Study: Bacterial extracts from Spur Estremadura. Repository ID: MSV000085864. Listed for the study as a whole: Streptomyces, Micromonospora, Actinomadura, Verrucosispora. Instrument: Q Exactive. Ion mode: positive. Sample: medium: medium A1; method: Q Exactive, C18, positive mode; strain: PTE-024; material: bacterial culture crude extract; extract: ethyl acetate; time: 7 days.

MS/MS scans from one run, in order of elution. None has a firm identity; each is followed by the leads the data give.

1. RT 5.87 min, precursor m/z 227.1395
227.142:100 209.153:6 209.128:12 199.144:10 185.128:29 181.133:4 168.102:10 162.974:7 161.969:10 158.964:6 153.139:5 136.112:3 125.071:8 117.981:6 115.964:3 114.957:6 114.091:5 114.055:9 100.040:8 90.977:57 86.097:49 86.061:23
Neutral losses: H2O to 209.128, CO to 199.144, C2H2O to 185.128. Fragments with one fitting formula: 153.139 C9H17N2+, 136.112 C9H14N+, 114.055 C5H8NO2+, 100.040 C4H6NO2+, 86.097 C5H12N+, 86.061 C4H8NO+. Possible markers: 86.097 (leucine or isoleucine immonium).

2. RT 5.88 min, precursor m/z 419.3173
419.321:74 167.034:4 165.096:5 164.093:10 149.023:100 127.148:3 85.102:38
Fragments with one fitting formula: 85.102 C6H13+. Formula candidates: C26H43O4+, score 0.30.

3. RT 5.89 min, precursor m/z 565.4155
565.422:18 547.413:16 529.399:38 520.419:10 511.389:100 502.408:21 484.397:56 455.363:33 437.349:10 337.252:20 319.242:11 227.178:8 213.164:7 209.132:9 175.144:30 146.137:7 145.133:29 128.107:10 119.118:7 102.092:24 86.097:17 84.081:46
Fragments with one fitting formula: 119.118 C5H15N2O+, 102.092 C5H12NO+, 86.097 C5H12N+, 84.081 C5H10N+. Possible markers: 86.097 (leucine or isoleucine immonium), 84.081 (lysine or pipecolate immonium).

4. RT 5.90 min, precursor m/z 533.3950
533.395:100[C31H53N2O5+ (precursor)] 515.384:25[C31H51N2O4+ loss of H2O] 497.375:2 491.384:31[C29H51N2O4+ loss of C2H2O] 473.373:16[C29H49N2O3+ loss of C2H4O2] 337.253:2 319.242:2 304.685:2 211.148:2 161.128:54[C7H17N2O2+] 159.117:1 144.102:7[C7H14NO2+] 119.118:7[C5H15N2O+] 102.092:43[C5H12NO+] 101.108:2 86.097:5[C5H12N+] 85.089:3 84.081:63[C5H10N+]
Ion C31H53N2O5+, likely [M+H]+ of C31H52N2O5; structure open. Class: Steroids and steroid derivatives. Estimated probability 0.76.

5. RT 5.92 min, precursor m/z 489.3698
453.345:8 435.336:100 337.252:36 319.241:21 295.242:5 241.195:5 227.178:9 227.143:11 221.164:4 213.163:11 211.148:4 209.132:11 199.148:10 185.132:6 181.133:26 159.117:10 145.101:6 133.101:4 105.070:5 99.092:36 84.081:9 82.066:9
Fragments with one fitting formula: 159.117 C12H15+, 145.101 C11H13+, 105.070 C8H9+, 99.092 C5H11N2+, 84.081 C5H10N+, 82.066 C5H8N+. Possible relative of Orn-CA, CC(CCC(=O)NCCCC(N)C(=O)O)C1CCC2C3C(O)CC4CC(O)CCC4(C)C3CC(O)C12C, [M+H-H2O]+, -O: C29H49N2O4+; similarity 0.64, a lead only.

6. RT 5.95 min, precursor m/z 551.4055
551.405:17[C31H55N2O6+ (precursor)] 534.393:8 533.394:17[C31H53N2O5+ loss of H2O] 515.384:32[C31H51N2O4+ loss of 2 H2O] 497.373:100[C31H49N2O3+ loss of 3 H2O] 455.362:27[C29H47N2O2+ loss of C2H8O4] 437.351:5[C29H45N2O+] 337.252:22 319.241:13 243.170:9[C12H23N2O3+] 241.194:3 227.179:6[C17H23+] 227.143:6[C16H19O+] 213.164:5[C16H21+] 209.132:5[C16H17+] 199.146:4 161.128:51[C7H17N2O2+] 144.102:4 119.118:6[C5H15N2O+] 102.092:19[C5H12NO+] 86.097:8[C5H12N+] 84.081:35[C5H10N+]
Ion C31H55N2O6+, likely [M+H]+ of C31H54N2O6; structure open. Class: Steroids and steroid derivatives. Estimated probability 0.86.
Possible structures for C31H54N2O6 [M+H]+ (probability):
Murecholamide, CC(=O)N(O)CCCCCNC(=O)CCC(C)C1CCC2C3C(O)CC4CC(O)CCC4(C)C3CC(O)C12C (0.44)
not listed (0.56)

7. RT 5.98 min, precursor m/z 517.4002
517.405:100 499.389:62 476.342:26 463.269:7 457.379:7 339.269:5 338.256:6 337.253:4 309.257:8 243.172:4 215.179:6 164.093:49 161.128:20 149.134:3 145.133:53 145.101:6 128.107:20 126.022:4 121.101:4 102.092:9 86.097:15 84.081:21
Neutral losses: H2O to 499.389, C2H4O2 to 457.379. Fragments with one fitting formula: 145.101 C11H13+, 128.107 C7H14NO+, 121.101 C9H13+, 102.092 C5H12NO+, 86.097 C5H12N+, 84.081 C5H10N+. Possible markers: 86.097 (leucine or isoleucine immonium), 84.081 (lysine or pipecolate immonium).

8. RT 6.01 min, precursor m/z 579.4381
579.438:19[C33H59N2O6+ (precursor)] 561.425:17[C33H57N2O5+ loss of H2O] 543.416:42[C33H55N2O4+ loss of 2 H2O] 534.398:35 525.405:100[C33H53N2O3+ loss of 3 H2O] 492.385:5 455.363:45 437.353:15 337.252:21 335.236:5 319.242:12 271.202:6[C14H27N2O3+] 227.178:5 213.163:7[C16H21+] 209.132:8[C16H17+] 189.160:17[C9H21N2O2+] 161.128:7[C7H17N2O2+] 119.118:8[C5H15N2O+] 102.092:28[C5H12NO+] 100.076:5[C5H10NO+] 86.097:18[C5H12N+] 84.081:70[C5H10N+]
Tentative composition C33H59N2O6+. Estimated probability 0.82.

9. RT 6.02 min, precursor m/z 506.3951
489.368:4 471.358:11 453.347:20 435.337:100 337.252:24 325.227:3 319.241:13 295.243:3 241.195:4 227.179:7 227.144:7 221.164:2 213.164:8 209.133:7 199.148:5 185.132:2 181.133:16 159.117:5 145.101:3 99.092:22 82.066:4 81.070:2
Neutral losses: H2O + NH3 to 471.358. Formula candidates: C29H52N3O4+, score 0.77. If right, neutral C29H51N3O4, [M+H]+. Under C29H52N3O4+: fragment formulas: 489.368 C29H49N2O4+, 471.358 C29H47N2O3+, 453.347 C29H45N2O2+, 435.337 C29H43N2O+, 241.195 C18H25+, 227.179 C17H23+, 227.144 C16H19O+, 213.164 C16H21+, 209.133 C16H17+, 199.148 C15H19+, 181.133 C10H17N2O+, 159.117 C12H15+, 99.092 C5H11N2+. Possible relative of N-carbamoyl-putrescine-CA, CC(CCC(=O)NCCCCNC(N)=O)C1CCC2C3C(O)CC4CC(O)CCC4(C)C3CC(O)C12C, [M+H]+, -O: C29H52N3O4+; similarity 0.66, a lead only.

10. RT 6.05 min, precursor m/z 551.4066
534.398:34 533.393:19[C31H53N2O5+ loss of H2O] 516.382:6 515.385:34[C31H51N2O4+ loss of 2 H2O] 497.373:100[C31H49N2O3+ loss of 3 H2O] 492.385:4 455.363:20[C29H47N2O2+ loss of C2H8O4] 437.353:4[C29H45N2O+] 337.252:24 319.240:14 243.170:10[C12H23N2O3+] 227.179:4[C17H23+] 227.143:6[C16H19O+] 213.164:7[C16H21+] 209.133:7[C16H17+] 199.147:4 161.128:50[C7H17N2O2+] 144.102:4[C7H14NO2+] 119.118:5[C5H15N2O+] 102.092:19[C5H12NO+] 86.097:9[C5H12N+] 84.081:36[C5H10N+]
Ion C31H55N2O6+, likely [M+H]+ of C31H54N2O6; structure open. Class: Steroids and steroid derivatives. Estimated probability 0.86.
Possible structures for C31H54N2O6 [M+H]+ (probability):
Murecholamide, CC(=O)N(O)CCCCCNC(=O)CCC(C)C1CCC2C3C(O)CC4CC(O)CCC4(C)C3CC(O)C12C (0.44)
not listed (0.56)

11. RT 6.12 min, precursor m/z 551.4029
534.399:6 533.391:17 515.384:49[C31H51N2O4+ loss of 2 H2O] 497.373:100[C31H49N2O3+ loss of 3 H2O] 470.385:15[C27H52NO5+ loss of C4H3NO] 455.362:22[C29H47N2O2+ loss of C2H8O4] 337.253:23 319.241:9 243.170:7[C12H23N2O3+] 242.074:27 225.048:8 209.132:9[C16H17+] 199.148:6[C15H19+] 177.124:6[C7H17N2O3+] 171.037:15 169.058:7 161.128:44[C7H17N2O2+] 131.118:8[C6H15N2O+] 119.118:6[C5H15N2O+] 102.092:21[C5H12NO+] 86.097:7[C5H12N+] 84.081:37[C5H10N+]
Ion C31H55N2O6+, likely [M+H]+ of C31H54N2O6; structure open. Class: Steroids and steroid derivatives. Estimated probability 0.84.
Possible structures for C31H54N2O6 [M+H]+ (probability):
Murecholamide, CC(=O)N(O)CCCCCNC(=O)CCC(C)C1CCC2C3C(O)CC4CC(O)CCC4(C)C3CC(O)C12C (0.44)
not listed (0.56)

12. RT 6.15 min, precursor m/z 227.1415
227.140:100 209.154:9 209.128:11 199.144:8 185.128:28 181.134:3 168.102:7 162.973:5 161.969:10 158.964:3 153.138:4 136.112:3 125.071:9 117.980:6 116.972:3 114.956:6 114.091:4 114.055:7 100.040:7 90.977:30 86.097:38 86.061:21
Fragments with one fitting formula: 86.097 C5H12N+, 86.061 C4H8NO+. Possible markers: 86.097 (leucine or isoleucine immonium).

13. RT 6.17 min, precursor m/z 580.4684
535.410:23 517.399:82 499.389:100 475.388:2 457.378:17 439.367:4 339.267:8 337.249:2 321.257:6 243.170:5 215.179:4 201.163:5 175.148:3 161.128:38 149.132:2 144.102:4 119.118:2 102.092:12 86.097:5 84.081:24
Neutral losses: C2H7N to 535.410. Fragments with one fitting formula: 102.092 C5H12NO+, 86.097 C5H12N+, 84.081 C5H10N+. Possible markers: 84.081 (lysine or pipecolate immonium). Formula candidates: C33H62N3O5+, score 0.30.

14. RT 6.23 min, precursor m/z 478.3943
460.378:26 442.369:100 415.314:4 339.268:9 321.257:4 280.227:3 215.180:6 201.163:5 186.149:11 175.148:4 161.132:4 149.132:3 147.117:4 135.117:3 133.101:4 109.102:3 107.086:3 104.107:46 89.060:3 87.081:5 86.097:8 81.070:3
Fragments with one fitting formula: 104.107 C5H14NO+, 86.097 C5H12N+. Possible markers: 104.107 (choline).

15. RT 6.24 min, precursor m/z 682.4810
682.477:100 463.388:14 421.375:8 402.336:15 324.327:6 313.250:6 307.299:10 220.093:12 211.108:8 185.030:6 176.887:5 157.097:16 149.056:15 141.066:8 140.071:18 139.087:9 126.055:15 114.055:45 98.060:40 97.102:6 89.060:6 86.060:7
Fragments with one fitting formula: 157.097 C7H13N2O2+, 141.066 C6H9N2O2+, 139.087 C7H11N2O+, 114.055 C5H8NO2+, 98.060 C5H8NO+, 97.102 C7H13+, 89.060 C4H9O2+, 86.060 C4H8NO+.

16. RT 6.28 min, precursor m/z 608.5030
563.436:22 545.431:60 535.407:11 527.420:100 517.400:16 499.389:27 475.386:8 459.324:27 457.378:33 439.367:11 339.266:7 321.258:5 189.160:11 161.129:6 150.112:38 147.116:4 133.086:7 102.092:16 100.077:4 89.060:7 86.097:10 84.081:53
Fragments with one fitting formula: 161.129 C7H17N2O2+, 150.112 C6H16NO3+, 133.086 C6H13O3+, 102.092 C5H12NO+, 89.060 C4H9O2+, 86.097 C5H12N+, 84.081 C5H10N+. Possible markers: 84.081 (lysine or pipecolate immonium). Formula candidates: C33H71NO6P+, score 0.09.

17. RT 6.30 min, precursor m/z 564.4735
546.435:8 528.422:22 519.417:39[C31H55N2O4+ loss of C2H7N] 501.405:55[C31H53N2O3+ loss of C2H9NO] 486.266:3 483.394:100[C31H51N2O2+ loss of C2H11NO2] 458.381:8 339.268:11 321.257:7 227.176:3 215.180:3 189.162:3 148.005:4 145.133:61[C7H17N2O+] 133.086:3 128.107:13[C7H14NO+] 107.086:3 102.092:5[C5H12NO+] 89.061:4 87.045:3 86.097:13[C5H12N+] 84.081:11[C5H10N+]
Ion C33H62N3O4+, likely [M+NH4]+ of C33H58N2O4; structure open. Estimated probability 0.88.
Possible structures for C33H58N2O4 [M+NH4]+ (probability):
CCCC(=O)NCCCCCNC(=O)CCC(C)C1CCC2C3CCC4CC(O)CCC4(C)C3CC(O)C12C (in silico) (0.15)
not listed (0.85)

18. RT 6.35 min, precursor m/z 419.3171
401.266:11 373.271:6 357.276:6 345.237:4 329.246:2 167.034:4 149.023:100[C8H5O3+] 127.148:2 85.102:35[C6H13+]
Ion C26H43O4+, likely [M+H]+ of C26H42O4; structure open. Estimated probability 0.97.
Possible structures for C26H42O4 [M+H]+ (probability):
Diisononyl phthalate, CC(C)CCCCCCOC(=O)c1ccccc1C(=O)OCCCCCCC(C)C (0.30)
Bis(3,5,5-trimethylhexyl) phthalate, CC(CCOC(=O)c1ccccc1C(=O)OCCC(C)CC(C)(C)C)CC(C)(C)C (0.06)
Dinonyl phthalate, CCCCCCCCCOC(=O)c1ccccc1C(=O)OCCCCCCCCC (0.05)
not listed (0.59)

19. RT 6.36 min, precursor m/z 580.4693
535.410:41[C31H55N2O5+ loss of C2H7N] 517.400:50[C31H53N2O4+ loss of C2H9NO] 499.389:100[C31H51N2O3+ loss of C2H11NO2] 457.378:15 439.368:3 362.269:4[C22H36NO3+] 339.268:8 321.257:6 243.170:5[C12H23N2O3+] 219.174:4[C15H23O+] 215.179:4 201.161:3 161.128:33[C7H17N2O2+] 144.102:3 102.092:8[C5H12NO+] 100.076:2 86.097:4 84.081:21[C5H10N+]
Tentative composition C33H62N3O5+. This ion alone may not settle the call. Estimated probability 0.78.

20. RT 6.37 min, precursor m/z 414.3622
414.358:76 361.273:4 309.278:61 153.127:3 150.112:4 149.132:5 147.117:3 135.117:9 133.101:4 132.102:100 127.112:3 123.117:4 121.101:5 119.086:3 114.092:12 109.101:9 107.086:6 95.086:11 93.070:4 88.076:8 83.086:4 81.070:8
Fragments with one fitting formula: 149.132 C11H17+, 135.117 C10H15+, 121.101 C9H13+, 114.092 C6H12NO+, 109.101 C8H13+, 107.086 C8H11+, 95.086 C7H11+, 88.076 C4H10NO+, 81.070 C6H9+.

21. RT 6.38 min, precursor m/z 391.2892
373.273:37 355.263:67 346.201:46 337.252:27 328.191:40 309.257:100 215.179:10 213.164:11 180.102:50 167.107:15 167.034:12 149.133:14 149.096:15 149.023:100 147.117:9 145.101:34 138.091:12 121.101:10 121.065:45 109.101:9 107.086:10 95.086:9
Fragments with one fitting formula: 149.133 C11H17+, 147.117 C11H15+, 145.101 C11H13+, 121.101 C9H13+, 109.101 C8H13+, 107.086 C8H11+, 95.086 C7H11+.

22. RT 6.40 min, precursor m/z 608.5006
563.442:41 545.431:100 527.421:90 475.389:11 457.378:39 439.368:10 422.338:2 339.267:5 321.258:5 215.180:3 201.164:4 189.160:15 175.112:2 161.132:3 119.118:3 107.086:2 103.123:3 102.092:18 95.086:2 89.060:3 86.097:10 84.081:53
Neutral losses: C2H7N to 563.442. Fragments with one fitting formula: 102.092 C5H12NO+, 86.097 C5H12N+, 84.081 C5H10N+. Possible markers: 84.081 (lysine or pipecolate immonium). Formula candidates: C35H66N3O5+, score 0.11.
